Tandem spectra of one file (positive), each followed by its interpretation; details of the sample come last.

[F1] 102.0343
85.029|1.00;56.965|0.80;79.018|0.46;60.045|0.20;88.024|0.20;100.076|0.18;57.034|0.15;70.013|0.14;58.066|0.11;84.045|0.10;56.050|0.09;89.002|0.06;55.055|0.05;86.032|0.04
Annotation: No formula scored well. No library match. Eluted at 6.6 min.

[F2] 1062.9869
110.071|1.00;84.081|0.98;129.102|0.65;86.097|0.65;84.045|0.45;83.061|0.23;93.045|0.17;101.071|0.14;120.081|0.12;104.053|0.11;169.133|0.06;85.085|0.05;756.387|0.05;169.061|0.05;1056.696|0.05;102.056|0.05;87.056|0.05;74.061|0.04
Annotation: Fragments with one fitting formula: 120.081 C8H10N+, 101.071 C4H9N2O+, 93.045 C5H5N2+, 86.097 C5H12N+, 84.081 C5H10N+, 84.045 C4H6NO+, 83.061 C4H7N2+. Often a marker: 86.097 (leucine or isoleucine immonium), 84.081 (lysine or pipecolate immonium), 84.045 (glutamate or glutamine fragment); isomers are possible. No formula scored well. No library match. Eluted at 6.2 min.

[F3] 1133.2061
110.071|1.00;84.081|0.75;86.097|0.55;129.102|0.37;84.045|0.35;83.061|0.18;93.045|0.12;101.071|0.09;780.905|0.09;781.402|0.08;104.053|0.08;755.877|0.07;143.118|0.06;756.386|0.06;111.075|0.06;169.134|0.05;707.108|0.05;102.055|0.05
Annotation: Fragments with one fitting formula: 110.071 C5H8N3+, 102.055 C4H8NO2+, 101.071 C4H9N2O+, 93.045 C5H5N2+, 86.097 C5H12N+, 84.081 C5H10N+, 84.045 C4H6NO+, 83.061 C4H7N2+. Often a marker: 110.071 (histidine immonium), 86.097 (leucine or isoleucine immonium), 84.081 (lysine or pipecolate immonium); isomers are possible. No formula scored well. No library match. Eluted at 6.3 min.

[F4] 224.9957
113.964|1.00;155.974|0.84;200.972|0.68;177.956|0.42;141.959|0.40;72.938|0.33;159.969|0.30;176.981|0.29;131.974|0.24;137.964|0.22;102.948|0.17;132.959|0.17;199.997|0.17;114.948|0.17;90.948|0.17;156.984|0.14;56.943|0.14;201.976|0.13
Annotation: Likely inorganic or metal-containing ion. Estimated probability 0.80. Eluted at 6.5 min.

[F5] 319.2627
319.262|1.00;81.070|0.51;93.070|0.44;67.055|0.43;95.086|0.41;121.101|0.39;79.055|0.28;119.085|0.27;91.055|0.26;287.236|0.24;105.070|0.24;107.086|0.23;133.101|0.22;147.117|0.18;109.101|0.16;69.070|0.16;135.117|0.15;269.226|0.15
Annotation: A weak lead: FA 20:3;O methyl ester, C21H36O3, [M+H-H2O]+. Estimated probability 0.74. Eluted at 6.7 min.
Peaks: 67.055 = C5H7+ | 69.070 = C5H9+ | 79.055 = C6H7+ | 81.070 = C6H9+ | 91.055 = C7H7+ | 93.070 = C7H9+ | 95.086 = C7H11+ | 105.070 = C8H9+ | 107.086 = C8H11+ | 109.101 = C8H13+ | 119.085 = C9H11+ | 121.101 = C9H13+ | 133.101 = C10H13+ | 135.117 = C10H15+ | 147.117 = C11H15+ | 269.226 = C20H29+ (CH6O2 lost) | 287.236 = C20H31O+ (CH4O lost) | 319.262 = C21H35O2+ precursor

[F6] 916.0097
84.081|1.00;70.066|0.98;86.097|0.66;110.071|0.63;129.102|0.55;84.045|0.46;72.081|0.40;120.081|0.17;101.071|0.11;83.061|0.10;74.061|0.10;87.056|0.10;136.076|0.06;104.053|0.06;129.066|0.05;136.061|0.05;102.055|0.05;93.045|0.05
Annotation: Fragments with one fitting formula: 129.066 C5H9N2O2+, 120.081 C8H10N+, 101.071 C4H9N2O+, 87.056 C3H7N2O+, 86.097 C5H12N+, 84.081 C5H10N+, 84.045 C4H6NO+, 83.061 C4H7N2+, 74.061 C3H8NO+, 72.081 C4H10N+, 70.066 C4H8N+. Often a marker: 120.081 (phenylalanine immonium), 86.097 (leucine or isoleucine immonium), 84.081 (lysine or pipecolate immonium); isomers are possible. No formula scored well. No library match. Eluted at 6.2 min.

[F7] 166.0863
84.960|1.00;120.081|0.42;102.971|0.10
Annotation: The ion is C9H12NO2+. Much of the strong signal is not assigned to this ion. Eluted at 6.7 min.

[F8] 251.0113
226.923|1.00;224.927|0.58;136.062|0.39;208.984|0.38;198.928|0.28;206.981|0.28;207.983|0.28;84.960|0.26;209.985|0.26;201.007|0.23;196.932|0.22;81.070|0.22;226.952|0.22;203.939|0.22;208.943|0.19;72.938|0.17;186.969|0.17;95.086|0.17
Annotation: Likely inorganic or metal-containing ion. Estimated probability 0.80. Eluted at 6.6 min.

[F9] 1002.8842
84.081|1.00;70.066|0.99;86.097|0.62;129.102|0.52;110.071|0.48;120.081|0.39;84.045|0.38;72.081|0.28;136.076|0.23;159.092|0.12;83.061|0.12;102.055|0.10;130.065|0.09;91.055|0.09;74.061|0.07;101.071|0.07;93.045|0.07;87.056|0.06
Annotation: Fragments with one fitting formula: 159.092 C10H11N2+, 130.065 C9H8N+, 120.081 C8H10N+, 102.055 C4H8NO2+, 101.071 C4H9N2O+, 93.045 C5H5N2+, 91.055 C7H7+, 87.056 C3H7N2O+, 86.097 C5H12N+, 84.081 C5H10N+, 84.045 C4H6NO+, 83.061 C4H7N2+, 74.061 C3H8NO+, 72.081 C4H10N+, 70.066 C4H8N+. Often a marker: 120.081 (phenylalanine immonium), 86.097 (leucine or isoleucine immonium), 84.081 (lysine or pipecolate immonium); isomers are possible. No formula scored well. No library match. Eluted at 6.1 min.

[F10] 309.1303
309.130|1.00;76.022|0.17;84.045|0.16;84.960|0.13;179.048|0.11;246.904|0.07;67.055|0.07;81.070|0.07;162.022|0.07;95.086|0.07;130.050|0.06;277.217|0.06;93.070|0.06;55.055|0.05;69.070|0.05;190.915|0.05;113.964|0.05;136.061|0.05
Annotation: Ion formula probably C12H17N6O4+. This ion alone may not settle the call. Estimated probability 0.73. Eluted at 6.2 min.
Peaks: 55.055 = C4H7+ | 67.055 = C5H7+ | 69.070 = C5H9+ | 81.070 = C6H9+ | 84.045 = C4H6NO+ | 93.070 = C7H9+ | 95.086 = C7H11+ | 130.050 = C5H8NO3+ | 309.130 = C12H17N6O4+ precursor

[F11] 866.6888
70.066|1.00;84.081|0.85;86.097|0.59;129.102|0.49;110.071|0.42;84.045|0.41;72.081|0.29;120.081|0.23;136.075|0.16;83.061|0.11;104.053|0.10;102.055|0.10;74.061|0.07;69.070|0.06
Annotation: Fragments with one fitting formula: 120.081 C8H10N+, 102.055 C4H8NO2+, 86.097 C5H12N+, 84.081 C5H10N+, 84.045 C4H6NO+, 83.061 C4H7N2+, 74.061 C3H8NO+, 72.081 C4H10N+, 70.066 C4H8N+, 69.070 C5H9+. Often a marker: 120.081 (phenylalanine immonium), 86.097 (leucine or isoleucine immonium), 84.081 (lysine or pipecolate immonium); isomers are possible. No formula scored well. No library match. Eluted at 6.2 min.

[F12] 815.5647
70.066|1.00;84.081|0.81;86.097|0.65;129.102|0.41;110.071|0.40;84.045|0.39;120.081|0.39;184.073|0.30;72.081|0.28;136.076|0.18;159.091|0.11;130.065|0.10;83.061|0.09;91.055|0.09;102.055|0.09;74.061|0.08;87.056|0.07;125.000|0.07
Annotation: Fragments with one fitting formula: 159.091 C10H11N2+, 130.065 C9H8N+, 120.081 C8H10N+, 110.071 C5H8N3+, 102.055 C4H8NO2+, 91.055 C7H7+, 87.056 C3H7N2O+, 86.097 C5H12N+, 84.081 C5H10N+, 84.045 C4H6NO+, 83.061 C4H7N2+, 74.061 C3H8NO+, 72.081 C4H10N+, 70.066 C4H8N+. Often a marker: 120.081 (phenylalanine immonium), 110.071 (histidine immonium), 84.081 (lysine or pipecolate immonium); isomers are possible. No formula scored well. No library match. Eluted at 6.1 min.

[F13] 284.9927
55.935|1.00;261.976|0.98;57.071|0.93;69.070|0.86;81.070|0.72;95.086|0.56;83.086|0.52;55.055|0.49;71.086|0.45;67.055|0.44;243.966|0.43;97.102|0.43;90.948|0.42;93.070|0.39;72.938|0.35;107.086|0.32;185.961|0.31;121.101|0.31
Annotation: Likely iron adduct ion: FeC9H11NO6+. Estimated probability 0.79. Eluted at 6.8 min.

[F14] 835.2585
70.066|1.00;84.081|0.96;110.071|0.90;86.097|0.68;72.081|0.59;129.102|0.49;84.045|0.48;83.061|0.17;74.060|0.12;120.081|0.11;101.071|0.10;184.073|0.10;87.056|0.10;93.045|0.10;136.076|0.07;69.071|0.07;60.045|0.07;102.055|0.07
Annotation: Fragments with one fitting formula: 120.081 C8H10N+, 102.055 C4H8NO2+, 101.071 C4H9N2O+, 93.045 C5H5N2+, 87.056 C3H7N2O+, 86.097 C5H12N+, 84.081 C5H10N+, 84.045 C4H6NO+, 83.061 C4H7N2+, 74.060 C3H8NO+, 72.081 C4H10N+, 70.066 C4H8N+, 69.071 C5H9+, 60.045 C2H6NO+. Often a marker: 84.081 (lysine or pipecolate immonium), 84.045 (glutamate or glutamine fragment), 70.066 (proline immonium); isomers are possible. No formula scored well. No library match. Eluted at 6.2 min.

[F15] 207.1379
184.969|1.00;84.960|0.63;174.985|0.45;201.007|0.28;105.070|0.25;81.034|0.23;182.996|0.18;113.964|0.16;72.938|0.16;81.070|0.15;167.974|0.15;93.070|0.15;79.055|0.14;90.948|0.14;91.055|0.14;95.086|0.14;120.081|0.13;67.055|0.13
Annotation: Fragments with one fitting formula: 105.070 C8H9+, 95.086 C7H11+, 93.070 C7H9+, 91.055 C7H7+, 81.070 C6H9+, 81.034 C5H5O+, 79.055 C6H7+, 67.055 C5H7+. No formula scored well. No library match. Eluted at 6.6 min.

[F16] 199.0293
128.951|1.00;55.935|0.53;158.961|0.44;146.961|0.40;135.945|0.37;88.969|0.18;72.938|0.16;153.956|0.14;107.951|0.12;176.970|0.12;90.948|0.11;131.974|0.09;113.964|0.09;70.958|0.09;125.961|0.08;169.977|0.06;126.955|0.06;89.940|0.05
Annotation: Likely inorganic or metal-containing ion. Estimated probability 0.80. Eluted at 6.3 min.

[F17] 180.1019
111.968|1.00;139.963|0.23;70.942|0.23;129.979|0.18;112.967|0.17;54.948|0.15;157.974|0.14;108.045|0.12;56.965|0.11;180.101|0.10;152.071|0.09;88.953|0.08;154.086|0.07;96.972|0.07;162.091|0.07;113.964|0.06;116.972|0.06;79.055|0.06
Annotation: The ion is C10H14NO2+. Much of the strong signal is not assigned to this ion. Eluted at 6.4 min.

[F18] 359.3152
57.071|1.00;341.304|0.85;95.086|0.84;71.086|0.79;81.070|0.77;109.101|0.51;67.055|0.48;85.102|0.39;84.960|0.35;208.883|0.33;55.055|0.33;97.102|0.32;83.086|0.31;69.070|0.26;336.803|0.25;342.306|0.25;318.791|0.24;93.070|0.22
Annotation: Likely the lipid MG 18:0 (C21H42O4, [M+H]+). Estimated probability 0.81. Eluted at 6.6 min.
Peaks: 55.055 = C4H7+ | 57.071 = C4H9+ | 67.055 = C5H7+ | 69.070 = C5H9+ | 71.086 = C5H11+ | 81.070 = C6H9+ | 83.086 = C6H11+ | 85.102 = C6H13+ | 93.070 = C7H9+ | 95.086 = C7H11+ | 97.102 = C7H13+ | 109.101 = C8H13+

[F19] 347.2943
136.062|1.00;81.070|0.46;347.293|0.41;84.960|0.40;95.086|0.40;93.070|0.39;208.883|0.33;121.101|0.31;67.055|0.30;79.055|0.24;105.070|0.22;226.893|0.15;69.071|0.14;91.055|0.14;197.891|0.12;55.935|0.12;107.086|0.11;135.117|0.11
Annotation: Ion formula probably C23H39O2+. Estimated probability 0.51. Eluted at 6.7 min.
Peaks: 67.055 = C5H7+ | 69.071 = C5H9+ | 79.055 = C6H7+ | 81.070 = C6H9+ | 91.055 = C7H7+ | 93.070 = C7H9+ | 95.086 = C7H11+ | 105.070 = C8H9+ | 107.086 = C8H11+ | 121.101 = C9H13+ | 135.117 = C10H15+ | 347.293 = C23H39O2+ precursor

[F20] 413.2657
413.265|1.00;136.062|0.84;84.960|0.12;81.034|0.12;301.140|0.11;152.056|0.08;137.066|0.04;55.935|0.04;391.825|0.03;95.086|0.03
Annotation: The ion is C24H38NaO4+. This scan alone may not settle the call. Eluted at 6.3 min.

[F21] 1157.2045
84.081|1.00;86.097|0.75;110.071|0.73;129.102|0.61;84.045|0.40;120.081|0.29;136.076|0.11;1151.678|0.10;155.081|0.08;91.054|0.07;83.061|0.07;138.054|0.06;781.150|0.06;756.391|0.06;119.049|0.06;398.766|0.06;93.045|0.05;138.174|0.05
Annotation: Fragments with one fitting formula: 120.081 C8H10N+, 110.071 C5H8N3+, 93.045 C5H5N2+, 91.054 C7H7+, 86.097 C5H12N+, 84.081 C5H10N+, 84.045 C4H6NO+, 83.061 C4H7N2+. Often a marker: 120.081 (phenylalanine immonium), 110.071 (histidine immonium), 86.097 (leucine or isoleucine immonium); isomers are possible. No formula scored well. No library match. Eluted at 6.2 min.

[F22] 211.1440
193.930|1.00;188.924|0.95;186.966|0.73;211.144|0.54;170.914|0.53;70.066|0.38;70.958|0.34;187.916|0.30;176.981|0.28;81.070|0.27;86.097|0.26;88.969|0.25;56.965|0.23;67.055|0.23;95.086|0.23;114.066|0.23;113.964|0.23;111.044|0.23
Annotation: Ion formula probably C11H19N2O2+. Much of the strong signal is not assigned to this ion. Eluted at 6.9 min.

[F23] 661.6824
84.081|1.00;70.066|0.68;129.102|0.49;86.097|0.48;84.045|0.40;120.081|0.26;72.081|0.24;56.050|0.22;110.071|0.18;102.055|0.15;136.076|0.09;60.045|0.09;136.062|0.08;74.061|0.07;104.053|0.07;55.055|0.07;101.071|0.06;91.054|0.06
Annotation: Fragments with one fitting formula: 120.081 C8H10N+, 110.071 C5H8N3+, 102.055 C4H8NO2+, 101.071 C4H9N2O+, 91.054 C7H7+, 86.097 C5H12N+, 84.081 C5H10N+, 84.045 C4H6NO+, 74.061 C3H8NO+, 72.081 C4H10N+, 70.066 C4H8N+, 60.045 C2H6NO+, 56.050 C3H6N+, 55.055 C4H7+. Often a marker: 120.081 (phenylalanine immonium), 110.071 (histidine immonium), 86.097 (leucine or isoleucine immonium); isomers are possible. No formula scored well. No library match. Eluted at 6.1 min.

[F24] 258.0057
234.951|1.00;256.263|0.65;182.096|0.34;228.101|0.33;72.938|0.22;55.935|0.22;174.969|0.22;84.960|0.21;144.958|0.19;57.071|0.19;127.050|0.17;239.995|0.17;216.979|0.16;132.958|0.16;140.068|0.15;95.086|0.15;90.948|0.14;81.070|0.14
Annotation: Neutral losses: H2O to 239.995. Fragments with one fitting formula: 57.071 C4H9+. No formula scored well. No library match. Eluted at 6.7 min.

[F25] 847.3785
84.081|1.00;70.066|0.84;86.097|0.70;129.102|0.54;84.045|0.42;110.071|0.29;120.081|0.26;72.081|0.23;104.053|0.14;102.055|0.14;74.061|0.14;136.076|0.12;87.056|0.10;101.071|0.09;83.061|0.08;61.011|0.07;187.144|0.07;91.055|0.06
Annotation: Fragments with one fitting formula: 120.081 C8H10N+, 110.071 C5H8N3+, 102.055 C4H8NO2+, 101.071 C4H9N2O+, 91.055 C7H7+, 87.056 C3H7N2O+, 86.097 C5H12N+, 84.081 C5H10N+, 84.045 C4H6NO+, 83.061 C4H7N2+, 74.061 C3H8NO+, 72.081 C4H10N+, 70.066 C4H8N+. Often a marker: 120.081 (phenylalanine immonium), 110.071 (histidine immonium), 86.097 (leucine or isoleucine immonium); isomers are possible. No formula scored well. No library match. Eluted at 6.1 min.

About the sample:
Source: Mus musculus
Mass spectrometer: Q Exactive Plus
Preparation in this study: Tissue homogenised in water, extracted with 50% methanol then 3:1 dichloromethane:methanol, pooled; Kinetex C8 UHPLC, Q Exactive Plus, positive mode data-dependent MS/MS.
Treatment: infected, vehicle (water)
Method: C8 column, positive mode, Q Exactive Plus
Time: 17 days after infection
Health: acute Chagas disease
Material: liver
Strain: C3H/HeJ
Study: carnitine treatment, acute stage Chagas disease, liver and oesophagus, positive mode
